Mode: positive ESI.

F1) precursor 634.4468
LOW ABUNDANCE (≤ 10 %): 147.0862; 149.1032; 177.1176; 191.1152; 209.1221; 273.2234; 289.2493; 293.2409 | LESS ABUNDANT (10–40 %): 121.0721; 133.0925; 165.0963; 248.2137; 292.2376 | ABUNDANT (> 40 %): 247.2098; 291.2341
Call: [M+NH4]+ of C33H60O10, probably Nonoxynol-9, CCCCCCCCCc1ccc(OCCOCCOCCOCCOCCOCCOCCOCCOCCO)cc1. Eluted at 459 s.
Structure candidates for C33H60O10 [M+NH4]+, most likely first: 0.72 Nonoxynol-9, CCCCCCCCCc1ccc(OCCOCCOCCOCCOCCOCCOCCOCCOCCO)cc1; 0.07 CCC(C)CCC(CC)c1ccc(OCCOCCOCCOCCOCCOCCOCCOCCOCCO)cc1; 0.05 CCCCCCC(C)(C)c1ccc(OCCOCCOCCOCCOCCOCCOCCOCCOCCO)cc1; 0.04 CCC(C)CC(C)(CC)c1ccc(OCCOCCOCCOCCOCCOCCOCCOCCOCCO)cc1; 0.12 none of these
Peaks: 247.2098 = C17H27O+ (*CCOc1ccc(CCCCCCCCC)cc1); 273.2234 = C19H29O+; 291.2341 = C19H31O2+ (*CCOCCOc1ccc(CCCCCCCCC)cc1)

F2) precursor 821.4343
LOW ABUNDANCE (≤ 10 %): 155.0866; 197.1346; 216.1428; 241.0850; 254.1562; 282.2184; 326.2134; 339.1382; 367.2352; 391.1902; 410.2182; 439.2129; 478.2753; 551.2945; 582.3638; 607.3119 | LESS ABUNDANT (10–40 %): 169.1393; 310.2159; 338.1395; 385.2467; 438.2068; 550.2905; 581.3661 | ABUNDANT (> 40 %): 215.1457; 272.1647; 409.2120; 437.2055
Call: Likely formula C38H60N8O12 ([M+H]+, ion C38H61N8O12+). Eluted at 210 s.
Structure candidates for C38H60N8O12 [M+H]+, most likely first: 0.20 CC(C)CC(NC(=O)C(NC(=O)C1CCCN1C(=O)C(CCC(=O)O)NC(=O)C1CCC(=O)N1)C(C)C)C(=O)NCC(=O)N1CCCC1C(=O)NC(C(=O)O)C(C)C (in silico); 0.80 none of these
Peaks: 155.0866 = C12H11+; 215.1457 = C15H19O+

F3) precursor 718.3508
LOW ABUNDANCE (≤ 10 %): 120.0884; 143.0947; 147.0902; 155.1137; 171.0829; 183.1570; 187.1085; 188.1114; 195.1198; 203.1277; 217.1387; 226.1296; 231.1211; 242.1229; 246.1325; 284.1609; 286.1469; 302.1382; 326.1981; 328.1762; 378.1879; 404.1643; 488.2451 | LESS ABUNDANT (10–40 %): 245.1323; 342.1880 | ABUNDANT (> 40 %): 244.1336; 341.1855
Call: Ion formula probably C34H52N7O8S+. Eluted at 177 s.
Peaks: 217.1387 = C10H21N2OS+

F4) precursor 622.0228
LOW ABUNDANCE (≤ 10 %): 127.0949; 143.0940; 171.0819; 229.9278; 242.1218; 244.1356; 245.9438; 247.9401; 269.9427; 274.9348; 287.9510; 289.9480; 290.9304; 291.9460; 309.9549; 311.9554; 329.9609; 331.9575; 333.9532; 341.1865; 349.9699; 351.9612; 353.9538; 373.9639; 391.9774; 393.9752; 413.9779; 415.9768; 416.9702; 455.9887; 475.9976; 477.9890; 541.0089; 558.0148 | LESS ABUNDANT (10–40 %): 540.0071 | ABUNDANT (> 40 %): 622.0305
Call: Reads as inorganic or metal-containing ion. A better scan would help confirm this. Eluted at 151 s.

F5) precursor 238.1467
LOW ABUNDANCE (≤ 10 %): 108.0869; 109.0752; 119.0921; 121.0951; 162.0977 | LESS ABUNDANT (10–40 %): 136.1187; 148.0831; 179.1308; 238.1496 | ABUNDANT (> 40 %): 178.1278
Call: Ion formula C13H20NO3+; adduct and structure open. A better scan would help confirm this. Some main peaks are unassigned, so the spectrum may be mixed. Eluted at 295 s.

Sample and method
Organism or sample type: Xanthomonas retroflexus and Paenibacillus amylolyticus
Acquired on: microTOF LC
Extract: pooled methanol, butanol and ethyl acetate
Time: 24 h
Treatment: co-culture interaction zone
Medium: 50% tryptic soy agar
Title: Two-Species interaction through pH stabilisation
